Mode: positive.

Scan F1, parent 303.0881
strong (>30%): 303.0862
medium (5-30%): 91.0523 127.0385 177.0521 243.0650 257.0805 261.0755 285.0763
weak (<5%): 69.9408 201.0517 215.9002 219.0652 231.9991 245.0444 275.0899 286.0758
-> Precursor loses CO to 275.0899, C2H2O to 261.0755, CH2O2 to 257.0805, C2H4O2 to 243.0650. Tentative composition C16H15O6+. Retention 4.0 min.

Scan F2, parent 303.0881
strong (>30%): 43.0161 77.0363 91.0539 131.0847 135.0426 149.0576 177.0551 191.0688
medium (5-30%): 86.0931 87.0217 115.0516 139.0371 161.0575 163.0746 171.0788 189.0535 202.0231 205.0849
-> Tentative composition C16H15O6+. Estimated probability 0.80. Retention 4.0 min.
Candidates for C16H14O6 [M+H]+, with the chance of each: O=C(Cc1ccc2c(c1)OCCO2)c1ccc(O)c(O)c1O (19%) | O=C(Cc1ccc2c(c1)OCCO2)c1c(O)cc(O)cc1O (14%) | Pterocarpadiol B, COc1ccc2c(c1)OC1C3(O)C=CC(=O)C=C3OCC21O (5%) | not listed (62%)

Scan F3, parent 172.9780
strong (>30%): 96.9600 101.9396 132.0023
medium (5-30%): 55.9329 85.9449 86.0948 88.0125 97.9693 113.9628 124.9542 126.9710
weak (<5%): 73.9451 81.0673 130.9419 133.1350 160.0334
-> Reads as inorganic or metal-containing ion. Estimated probability 0.80. Retention 4.0 min.

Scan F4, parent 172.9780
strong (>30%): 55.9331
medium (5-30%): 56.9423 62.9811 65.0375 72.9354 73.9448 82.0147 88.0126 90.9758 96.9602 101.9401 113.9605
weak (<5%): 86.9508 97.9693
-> Reads as inorganic or metal-containing ion. Estimated probability 0.80. Retention 4.0 min.

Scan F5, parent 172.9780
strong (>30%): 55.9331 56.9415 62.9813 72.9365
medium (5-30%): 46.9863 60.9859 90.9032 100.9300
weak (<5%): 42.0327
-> Reads as inorganic or metal-containing ion. Estimated probability 0.80. Retention 4.0 min.

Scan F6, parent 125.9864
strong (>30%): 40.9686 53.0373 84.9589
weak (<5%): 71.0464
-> Reads as inorganic or metal-containing ion. Estimated probability 0.80. Retention 4.0 min.

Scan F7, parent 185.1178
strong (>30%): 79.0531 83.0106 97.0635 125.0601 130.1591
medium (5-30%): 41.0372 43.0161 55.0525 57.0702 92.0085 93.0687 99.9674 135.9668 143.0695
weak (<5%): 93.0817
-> Precursor loses C3H6 to 143.0695. Tentative composition C10H17O3+. Estimated probability 0.75. Retention 4.0 min.

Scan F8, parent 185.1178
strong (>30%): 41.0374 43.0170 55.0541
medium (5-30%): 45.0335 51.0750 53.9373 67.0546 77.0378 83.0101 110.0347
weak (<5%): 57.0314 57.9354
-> Tentative composition C10H17O3+. Estimated probability 0.75. Retention 4.0 min.

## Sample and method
Organism: Aspergillus christenseniae
Mass spectrometer: 6545 Q-TOF LC/MS
Medium: malt extract autolysate agar
Setting: agar plate screening
Strain: IBT 22043
Dataset: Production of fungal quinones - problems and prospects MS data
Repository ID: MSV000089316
